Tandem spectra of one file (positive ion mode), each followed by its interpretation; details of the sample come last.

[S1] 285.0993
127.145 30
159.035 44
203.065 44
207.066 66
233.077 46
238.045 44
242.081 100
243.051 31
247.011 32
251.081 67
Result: Neutral losses: C3H6 to 243.051. Observed at 2.5 min.

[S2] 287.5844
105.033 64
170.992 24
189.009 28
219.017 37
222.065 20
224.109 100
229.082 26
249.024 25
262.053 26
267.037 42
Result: No confident match or formula. Observed at 2.6 min.

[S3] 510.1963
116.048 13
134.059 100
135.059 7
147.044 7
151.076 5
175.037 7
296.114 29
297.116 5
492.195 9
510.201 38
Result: Ion C24H32NO11+, likely [M+H]+ of C24H31NO11; structure open. A better scan would help confirm this. Confidence 0.73. Observed at 2.7 min.
Fragment ions: m/z 116.048 C8H6N+; m/z 134.059 C8H8NO+; m/z 147.044 C9H7O2+; m/z 151.076 C9H11O2+; m/z 175.037 C10H7O3+; m/z 296.114 C14H18NO6+; m/z 510.201 C24H32NO11+ (precursor)

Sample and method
Organism: Citrus sinensis
MS platform: maXis 4G
Preparation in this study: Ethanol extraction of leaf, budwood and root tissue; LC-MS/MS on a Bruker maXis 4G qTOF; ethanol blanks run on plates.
This injection: material: Roots; extract: ethanol; strain: Hamlin scion
Study: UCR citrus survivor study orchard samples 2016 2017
